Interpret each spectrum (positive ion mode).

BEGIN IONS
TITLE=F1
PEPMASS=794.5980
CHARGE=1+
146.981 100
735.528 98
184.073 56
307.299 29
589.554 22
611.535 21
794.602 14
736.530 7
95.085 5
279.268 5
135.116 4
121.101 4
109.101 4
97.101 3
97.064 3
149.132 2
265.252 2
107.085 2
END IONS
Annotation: Tentatively the lipid PC O-36:2 (C44H86NO7P, [M+Na]+). Elutes at 60.6 min.
Peaks:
  95.085 C7H11+
  121.101 C9H13+
  135.116 C10H15+
  146.981 C2H5NaO4P+
  279.268 C19H35O+
  307.299 C21H39O+
  735.528 C41H77NaO7P+ (loss of C3H9N)
  794.602 C44H86NNaO7P+ precursor

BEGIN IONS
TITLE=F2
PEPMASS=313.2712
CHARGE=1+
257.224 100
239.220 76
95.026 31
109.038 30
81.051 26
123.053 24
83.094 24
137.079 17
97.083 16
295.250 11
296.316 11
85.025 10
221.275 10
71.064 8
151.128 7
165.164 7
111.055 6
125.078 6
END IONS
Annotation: Tentative composition C19H37O3+. A better scan would help confirm this. Some main peaks are unassigned, so the spectrum may be mixed. Elutes at 61.2 min.

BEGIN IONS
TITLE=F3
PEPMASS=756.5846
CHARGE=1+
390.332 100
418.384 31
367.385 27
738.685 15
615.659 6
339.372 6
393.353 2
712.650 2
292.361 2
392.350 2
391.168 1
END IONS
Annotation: Tentative composition C43H83NO7P+. A better scan would help confirm this. Elutes at 60.6 min.

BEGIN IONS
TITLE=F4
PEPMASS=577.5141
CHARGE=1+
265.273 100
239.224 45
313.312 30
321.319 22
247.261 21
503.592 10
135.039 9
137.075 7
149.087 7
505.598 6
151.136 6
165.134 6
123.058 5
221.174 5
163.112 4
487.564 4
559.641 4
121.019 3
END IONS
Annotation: Ion formula C37H69O4+; adduct and structure open. A better scan would help confirm this. Elutes at 61.3 min.

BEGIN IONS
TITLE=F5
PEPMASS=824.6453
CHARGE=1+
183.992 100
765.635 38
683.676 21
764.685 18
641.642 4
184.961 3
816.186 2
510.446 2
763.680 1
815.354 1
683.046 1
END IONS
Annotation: Tentative composition C48H91NO7P+. A better scan would help confirm this. Elutes at 61.0 min.
Peaks:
  183.992 C7H5O4P+•
  765.635 C46H88NO5P+•

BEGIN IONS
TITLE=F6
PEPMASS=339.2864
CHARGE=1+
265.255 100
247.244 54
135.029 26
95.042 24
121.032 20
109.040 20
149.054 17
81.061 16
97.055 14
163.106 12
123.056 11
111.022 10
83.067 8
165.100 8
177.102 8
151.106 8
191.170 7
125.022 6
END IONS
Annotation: Tentative composition C21H39O3+. A better scan would help confirm this. Elutes at 61.4 min.

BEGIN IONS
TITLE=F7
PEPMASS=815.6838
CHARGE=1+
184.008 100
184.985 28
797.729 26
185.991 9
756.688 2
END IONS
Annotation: Tentative composition C47H94N2O6P+. The selected precursor is its M+2 isotope peak. Elutes at 60.9 min.

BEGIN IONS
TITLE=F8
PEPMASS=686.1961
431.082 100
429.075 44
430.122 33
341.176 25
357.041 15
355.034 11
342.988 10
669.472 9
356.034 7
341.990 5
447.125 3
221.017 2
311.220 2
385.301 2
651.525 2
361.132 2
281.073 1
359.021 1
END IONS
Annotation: Likely siloxane background ion. A better scan would help confirm this. Elutes at 61.4 min.

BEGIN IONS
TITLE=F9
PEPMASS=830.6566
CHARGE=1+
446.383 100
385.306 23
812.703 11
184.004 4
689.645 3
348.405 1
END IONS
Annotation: C47H93NO8P+; most likely C47H92NO8P as [M+H]+. No structure assigned. Elutes at 60.6 min.
Peaks:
  446.383 C25H52NO5+

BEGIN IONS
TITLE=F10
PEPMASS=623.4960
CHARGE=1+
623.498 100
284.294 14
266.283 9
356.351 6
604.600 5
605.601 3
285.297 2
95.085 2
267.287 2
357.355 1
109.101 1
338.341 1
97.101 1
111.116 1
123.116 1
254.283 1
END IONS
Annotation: Tentative composition C39H68NaO4+. Another ion of the same compound would help confirm this. Elutes at 61.4 min.

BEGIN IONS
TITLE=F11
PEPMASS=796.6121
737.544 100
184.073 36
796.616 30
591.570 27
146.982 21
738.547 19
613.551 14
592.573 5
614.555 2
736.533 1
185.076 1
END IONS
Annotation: Tentative composition C44H88NNaO7P+. Likely class: Glycerophospholipids. Elutes at 60.9 min.
Peaks:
  146.982 C2H5NaO4P+
  591.570 C39H75O3+
  737.544 C41H79NaO7P+ (loss of C3H9N)
  796.616 C44H88NNaO7P+ precursor

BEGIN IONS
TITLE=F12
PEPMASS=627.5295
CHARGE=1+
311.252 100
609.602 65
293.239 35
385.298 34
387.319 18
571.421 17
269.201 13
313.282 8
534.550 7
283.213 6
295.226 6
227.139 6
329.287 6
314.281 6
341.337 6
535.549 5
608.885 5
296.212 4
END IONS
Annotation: Ion formula C41H71O4+; adduct and structure open. A better scan would help confirm this. Some main peaks are unassigned, so the spectrum may be mixed. Elutes at 61.2 min.

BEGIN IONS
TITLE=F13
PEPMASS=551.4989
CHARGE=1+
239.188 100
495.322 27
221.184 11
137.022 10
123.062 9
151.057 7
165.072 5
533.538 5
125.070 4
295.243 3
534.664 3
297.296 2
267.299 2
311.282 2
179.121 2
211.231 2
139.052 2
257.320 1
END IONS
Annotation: Ion formula C35H67O4+; adduct and structure open. A better scan would help confirm this. Elutes at 61.1 min.

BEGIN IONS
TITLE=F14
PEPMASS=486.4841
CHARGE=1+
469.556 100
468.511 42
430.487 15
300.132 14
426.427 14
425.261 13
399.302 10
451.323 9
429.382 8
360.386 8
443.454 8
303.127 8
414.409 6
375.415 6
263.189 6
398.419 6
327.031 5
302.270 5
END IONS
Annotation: Tentative composition C30H64NO3+. Elutes at 61.4 min.

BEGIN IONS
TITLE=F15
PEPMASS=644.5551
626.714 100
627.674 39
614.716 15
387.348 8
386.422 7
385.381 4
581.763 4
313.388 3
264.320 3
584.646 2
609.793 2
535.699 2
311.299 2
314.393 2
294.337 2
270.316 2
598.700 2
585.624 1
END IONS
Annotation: Tentative composition C41H74NO4+. Another ion of the same compound would help confirm this. Some main peaks are unassigned, so the spectrum may be mixed. Elutes at 61.2 min.

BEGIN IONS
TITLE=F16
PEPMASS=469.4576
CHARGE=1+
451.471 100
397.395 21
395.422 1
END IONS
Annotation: Tentative composition C30H61O3+. A better scan would help confirm this. Some main peaks are unassigned, so the spectrum may be mixed. Elutes at 61.4 min.

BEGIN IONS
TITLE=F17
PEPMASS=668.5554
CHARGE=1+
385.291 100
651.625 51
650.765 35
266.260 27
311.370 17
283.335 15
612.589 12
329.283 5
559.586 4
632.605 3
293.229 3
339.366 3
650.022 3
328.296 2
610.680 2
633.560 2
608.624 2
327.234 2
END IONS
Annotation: Tentative composition C43H74NO4+. A better scan would help confirm this. Some main peaks are unassigned, so the spectrum may be mixed. Elutes at 61.1 min.

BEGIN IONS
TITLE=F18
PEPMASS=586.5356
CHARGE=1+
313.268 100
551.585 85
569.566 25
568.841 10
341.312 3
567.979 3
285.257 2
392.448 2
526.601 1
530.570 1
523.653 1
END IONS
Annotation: Ion formula C35H72NO5+; adduct and structure open. Some main peaks are unassigned, so the spectrum may be mixed. Elutes at 61.1 min.

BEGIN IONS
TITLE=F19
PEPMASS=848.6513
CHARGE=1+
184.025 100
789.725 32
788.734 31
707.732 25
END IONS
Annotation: Tentative composition C48H91NNaO9+. A better scan would help confirm this. Elutes at 60.7 min.

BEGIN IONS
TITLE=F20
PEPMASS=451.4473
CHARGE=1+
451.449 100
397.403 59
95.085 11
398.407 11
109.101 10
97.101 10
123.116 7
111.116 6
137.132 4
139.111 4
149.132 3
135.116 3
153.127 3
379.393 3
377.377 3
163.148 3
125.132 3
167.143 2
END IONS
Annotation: Candidate ion formulas, none certain: C30H59O2+ (93% of fragment height). If C30H59O2+: main product ions: 397.403 C26H53O2+, 379.393 C26H51O+, 377.377 C26H49O+, 167.143 C11H19O+, 163.148 C12H19+, 153.127 C10H17O+, 149.132 C11H17+, 139.111 C9H15O+, 137.132 C10H17+, 135.116 C10H15+, 125.132 C9H17+, 123.116 C9H15+, 111.116 C8H15+, 109.101 C8H13+, 97.101 C7H13+, 95.085 C7H11+. Elutes at 61.3 min.

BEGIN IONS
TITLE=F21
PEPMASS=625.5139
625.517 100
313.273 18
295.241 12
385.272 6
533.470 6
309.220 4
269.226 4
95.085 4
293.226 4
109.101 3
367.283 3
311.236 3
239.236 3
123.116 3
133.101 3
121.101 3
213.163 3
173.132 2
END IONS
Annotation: Tentative composition C41H69O4+. Elutes at 61.2 min.
Peaks:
  95.085 C7H11+
  109.101 C8H13+
  121.101 C9H13+
  123.116 C9H15+
  133.101 C10H13+
  173.132 C13H17+
  213.163 C16H21+
  239.236 C16H31O+
  269.226 C20H29+
  293.226 C22H29+
  295.241 C22H31+
  309.220 C22H29O+
  311.236 C22H31O+
  313.273 C19H37O3+
  367.283 C22H39O4+
  385.272 C25H37O3+
  533.470 C38H61O+ (loss of C3H8O3)
  625.517 C41H69O4+ precursor

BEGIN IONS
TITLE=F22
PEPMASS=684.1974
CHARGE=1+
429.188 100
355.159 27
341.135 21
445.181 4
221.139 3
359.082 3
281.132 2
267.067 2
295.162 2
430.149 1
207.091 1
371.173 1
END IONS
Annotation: Likely siloxane background ion. A better scan would help confirm this. Elutes at 61.3 min.

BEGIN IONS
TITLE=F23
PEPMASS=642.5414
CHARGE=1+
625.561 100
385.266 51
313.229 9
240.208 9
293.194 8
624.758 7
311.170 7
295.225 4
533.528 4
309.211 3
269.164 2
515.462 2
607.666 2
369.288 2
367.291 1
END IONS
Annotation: Tentative composition C41H72NO4+. Some main peaks are unassigned, so the spectrum may be mixed. Elutes at 61.2 min.

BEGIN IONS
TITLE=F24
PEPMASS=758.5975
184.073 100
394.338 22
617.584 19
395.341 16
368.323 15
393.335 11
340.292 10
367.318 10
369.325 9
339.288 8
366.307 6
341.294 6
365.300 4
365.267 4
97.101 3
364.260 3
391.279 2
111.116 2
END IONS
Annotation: Tentative composition C43H85NO7P+. Likely class: Glycerophospholipids. Elutes at 61.1 min.
Peaks:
  184.073 C5H15NO4P+
  339.288 C21H39O3+
  393.335 C25H45O3+
  617.584 C41H77O3+ (loss of C2H8NO4P)

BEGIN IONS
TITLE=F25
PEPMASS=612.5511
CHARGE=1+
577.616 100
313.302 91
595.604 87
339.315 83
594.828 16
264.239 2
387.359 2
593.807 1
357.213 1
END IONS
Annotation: Tentative composition C37H74NO5+. A better scan would help confirm this. Some main peaks are unassigned, so the spectrum may be mixed. Elutes at 61.3 min.

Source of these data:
Source: Homo sapiens
Mass spectrometer: LTQ Orbitrap Velos
This injection: material: Calu-3 2B4 cells; method: lipidomics, positive mode; treatment: icMERS-CoV infection; time: 24 hours
Dataset: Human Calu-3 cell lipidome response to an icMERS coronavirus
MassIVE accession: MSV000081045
